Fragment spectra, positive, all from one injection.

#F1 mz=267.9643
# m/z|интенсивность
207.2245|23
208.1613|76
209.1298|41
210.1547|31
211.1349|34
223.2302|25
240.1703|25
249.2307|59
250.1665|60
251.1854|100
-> Likely inorganic or metal-containing ion. This scan alone may not settle the call. RT 2172 s.

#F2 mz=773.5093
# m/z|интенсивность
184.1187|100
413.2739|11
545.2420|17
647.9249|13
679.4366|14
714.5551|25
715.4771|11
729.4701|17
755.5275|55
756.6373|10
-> Tentative composition C40H74N2O10P+. This scan alone may not settle the call. RT 2201 s.

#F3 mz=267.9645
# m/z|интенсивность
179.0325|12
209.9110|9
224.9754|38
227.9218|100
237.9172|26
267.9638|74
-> Likely inorganic or metal-containing ion. RT 1959 s.

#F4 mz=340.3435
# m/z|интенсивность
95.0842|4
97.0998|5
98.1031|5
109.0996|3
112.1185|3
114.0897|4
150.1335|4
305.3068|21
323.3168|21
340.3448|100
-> Neutral losses: NH3 to 323.3168, H2O + NH3 to 305.3068. RT 2310 s.

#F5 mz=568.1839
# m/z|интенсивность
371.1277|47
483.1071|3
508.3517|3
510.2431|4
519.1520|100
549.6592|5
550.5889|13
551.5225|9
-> Tentative formulas, best first: C29H30NO11+, score 0.10. RT 2050 s.

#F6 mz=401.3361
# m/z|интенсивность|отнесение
97.0635|25|
149.0939|6|
177.1247|36|
207.2075|8|
257.1862|9|C13H25N2O3+ loss of C9H20O
271.2015|9|C14H27N2O3+ loss of C8H18O
311.2900|7|
365.3148|21|C22H41N2O2+ loss of 2 H2O
383.3253|100|C22H43N2O3+ loss of H2O
401.3356|85|C22H45N2O4+ (precursor)
-> Tentative composition C22H45N2O4+. This scan alone may not settle the call. RT 1881 s.

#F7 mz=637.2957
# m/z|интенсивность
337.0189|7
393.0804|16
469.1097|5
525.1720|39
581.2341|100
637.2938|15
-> Tentative formulas, best first: C27H51NaO13P+, score 0.12. Neutral losses: C4H8 to 581.2341. RT 2026 s.

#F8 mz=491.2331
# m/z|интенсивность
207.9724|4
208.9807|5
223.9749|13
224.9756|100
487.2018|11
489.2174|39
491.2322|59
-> Tentative composition C32H31N2O3+. This scan alone may not settle the call. Much of the strong signal is not assigned to this ion. RT 1916 s.

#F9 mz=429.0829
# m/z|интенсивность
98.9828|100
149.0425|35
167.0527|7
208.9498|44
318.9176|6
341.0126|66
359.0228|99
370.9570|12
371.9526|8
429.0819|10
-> Probably not a sample metabolite as such: magnesium adduct ion, MgC18H19N3O6S+. RT 1773 s.

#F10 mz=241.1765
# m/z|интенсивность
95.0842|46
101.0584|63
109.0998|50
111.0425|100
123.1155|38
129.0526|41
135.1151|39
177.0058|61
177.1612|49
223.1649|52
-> Neutral losses: H2O to 223.1649, CH2O2 + H2O to 177.1612. RT 2045 s.

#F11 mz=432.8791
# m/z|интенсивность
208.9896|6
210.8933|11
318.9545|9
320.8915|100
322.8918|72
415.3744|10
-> Likely inorganic or metal-containing ion. This scan alone may not settle the call. RT 2170 s.

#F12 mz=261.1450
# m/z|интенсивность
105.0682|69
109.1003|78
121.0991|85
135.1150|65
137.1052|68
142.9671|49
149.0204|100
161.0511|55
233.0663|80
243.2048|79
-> Tentative composition C11H21N2O5+. The call may need more than this one scan. RT 1974 s.

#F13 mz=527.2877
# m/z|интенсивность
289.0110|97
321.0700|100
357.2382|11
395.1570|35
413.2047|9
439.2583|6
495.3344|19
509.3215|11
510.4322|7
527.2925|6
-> Tentative composition C28H39N4O6+. This scan alone may not settle the call. RT 2242 s.

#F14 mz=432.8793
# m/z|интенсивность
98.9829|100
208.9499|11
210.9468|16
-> Likely inorganic or metal-containing ion. RT 1812 s.

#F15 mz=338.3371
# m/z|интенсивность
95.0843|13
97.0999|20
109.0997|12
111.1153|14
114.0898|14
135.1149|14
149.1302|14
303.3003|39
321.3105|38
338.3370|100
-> Neutral losses: NH3 to 321.3105, H2O + NH3 to 303.3003. RT 2289 s.

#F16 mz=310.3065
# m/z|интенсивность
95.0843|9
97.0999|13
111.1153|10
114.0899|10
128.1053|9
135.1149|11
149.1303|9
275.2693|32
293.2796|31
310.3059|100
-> Neutral losses: NH3 to 293.2796, H2O + NH3 to 275.2693. RT 1835 s.

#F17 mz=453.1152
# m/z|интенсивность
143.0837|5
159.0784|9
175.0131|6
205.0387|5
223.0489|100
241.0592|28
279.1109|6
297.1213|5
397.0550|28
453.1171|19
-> Tentative composition C22H22NaO9+. This scan alone may not settle the call. Much of the strong signal is not assigned to this ion. RT 2276 s.

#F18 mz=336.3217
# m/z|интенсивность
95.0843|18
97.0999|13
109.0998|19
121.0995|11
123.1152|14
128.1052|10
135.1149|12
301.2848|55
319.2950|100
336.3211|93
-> Neutral losses: NH3 to 319.2950, H2O + NH3 to 301.2848. RT 1946 s.

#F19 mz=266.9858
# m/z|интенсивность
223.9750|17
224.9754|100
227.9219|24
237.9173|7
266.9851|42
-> Likely inorganic or metal-containing ion. RT 2187 s.

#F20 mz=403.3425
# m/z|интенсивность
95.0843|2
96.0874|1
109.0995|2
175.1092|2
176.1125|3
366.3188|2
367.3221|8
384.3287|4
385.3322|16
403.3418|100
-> Tentative formulas, best first: C23H47O5+, score 0.64. Top candidate: [M+H]+ of C23H46O5. Assuming C23H47O5+: fragments: 385.3322 C23H45O4+, 367.3221 C23H43O3+. Neutral losses: H2O to 385.3322, 2 H2O to 367.3221. RT 1910 s.

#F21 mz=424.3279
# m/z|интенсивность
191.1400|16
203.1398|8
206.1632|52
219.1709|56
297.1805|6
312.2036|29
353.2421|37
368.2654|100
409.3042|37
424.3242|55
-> Neutral losses: C4H8 to 368.2654. RT 2121 s.

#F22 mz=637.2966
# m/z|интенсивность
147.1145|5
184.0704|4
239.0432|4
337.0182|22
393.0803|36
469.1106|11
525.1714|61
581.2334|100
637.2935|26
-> Tentative formulas, best first: C31H45N2O12+, score 0.10. Neutral losses: C4H8 to 581.2334. RT 2227 s.

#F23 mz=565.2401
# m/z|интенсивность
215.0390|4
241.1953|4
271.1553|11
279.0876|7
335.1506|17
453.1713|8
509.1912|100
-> Tentative formulas, best first: C30H38NaO9+, score 0.50. RT 2261 s.

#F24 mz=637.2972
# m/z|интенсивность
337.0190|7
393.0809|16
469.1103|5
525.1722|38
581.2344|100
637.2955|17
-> Tentative formulas, best first: C31H45N2O12+, score 0.14. Neutral losses: C4H8 to 581.2344. RT 1833 s.

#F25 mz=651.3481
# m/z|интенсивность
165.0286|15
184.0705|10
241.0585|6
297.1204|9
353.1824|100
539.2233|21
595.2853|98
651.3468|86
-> Tentative formulas, best first: C33H51N2O11+, score 0.11. Neutral losses: C4H8 to 595.2853. RT 1771 s.

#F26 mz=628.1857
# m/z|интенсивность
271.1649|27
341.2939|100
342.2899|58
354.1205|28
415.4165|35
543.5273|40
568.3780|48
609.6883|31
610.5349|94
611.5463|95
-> Tentative composition C27H34NO16+. This scan alone may not settle the call. RT 1879 s.

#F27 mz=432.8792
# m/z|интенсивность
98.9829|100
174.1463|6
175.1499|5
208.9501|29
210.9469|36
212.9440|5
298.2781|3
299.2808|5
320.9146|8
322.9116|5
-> Likely inorganic or metal-containing ion. RT 2030 s.

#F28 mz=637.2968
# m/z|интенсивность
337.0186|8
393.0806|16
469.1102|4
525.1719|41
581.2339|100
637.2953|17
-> Tentative formulas, best first: C31H45N2O12+, score 0.15. Neutral losses: C4H8 to 581.2339. RT 1898 s.

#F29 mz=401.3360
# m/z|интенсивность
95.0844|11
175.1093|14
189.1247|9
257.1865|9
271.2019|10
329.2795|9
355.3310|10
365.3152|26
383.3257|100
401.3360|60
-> Tentative formulas, best first: C22H45N2O4+, score 0.88. Top candidate: [M+H]+ of C22H44N2O4. Assuming C22H45N2O4+: peaks explained: 383.3257 C22H43N2O3+, 365.3152 C22H41N2O2+, 355.3310 C21H43N2O2+, 329.2795 C18H37N2O3+, 271.2019 C14H27N2O3+, 257.1865 C13H25N2O3+. Neutral losses: H2O to 383.3257, 2 H2O to 365.3152, CH2O2 to 355.3310. RT 2118 s.

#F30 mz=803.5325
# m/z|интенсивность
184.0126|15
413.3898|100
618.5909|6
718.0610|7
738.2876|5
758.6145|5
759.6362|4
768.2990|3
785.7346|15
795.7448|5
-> A weak lead: PE 40:9, C45H72NO8P, [M+NH4]+. This scan alone may not settle the call. RT 1978 s.

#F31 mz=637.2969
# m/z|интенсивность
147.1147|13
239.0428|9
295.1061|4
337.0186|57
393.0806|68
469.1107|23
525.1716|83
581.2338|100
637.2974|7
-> Tentative formulas, best first: C31H45N2O12+, score 0.11. Neutral losses: C4H8 to 581.2338. RT 1966 s.

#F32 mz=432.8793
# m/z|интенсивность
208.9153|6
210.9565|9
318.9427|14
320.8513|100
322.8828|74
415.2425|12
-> Likely inorganic or metal-containing ion. RT 2094 s.

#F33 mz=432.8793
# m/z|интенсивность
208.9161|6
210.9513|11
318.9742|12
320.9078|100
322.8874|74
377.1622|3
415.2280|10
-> Likely inorganic or metal-containing ion. This scan alone may not settle the call. RT 2239 s.

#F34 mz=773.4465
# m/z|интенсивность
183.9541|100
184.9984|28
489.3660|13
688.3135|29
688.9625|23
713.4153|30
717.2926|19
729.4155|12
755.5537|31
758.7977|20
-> Tentative composition C41H66NaO12+. This scan alone may not settle the call. Much of the strong signal is not assigned to this ion. RT 2133 s.

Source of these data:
Source: Homo sapiens
Acquired on: LTQ Orbitrap Velos
Preparation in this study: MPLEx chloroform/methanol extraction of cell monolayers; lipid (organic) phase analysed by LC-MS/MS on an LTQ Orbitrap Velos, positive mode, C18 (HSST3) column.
Strain: Calu-3
Method: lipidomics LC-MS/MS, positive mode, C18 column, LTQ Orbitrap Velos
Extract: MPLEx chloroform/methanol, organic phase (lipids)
Treatment: pandemic H1N1 influenza virus (Cal04)
Material: cultured lung cells, lipid extract
Time: 48 h
Title: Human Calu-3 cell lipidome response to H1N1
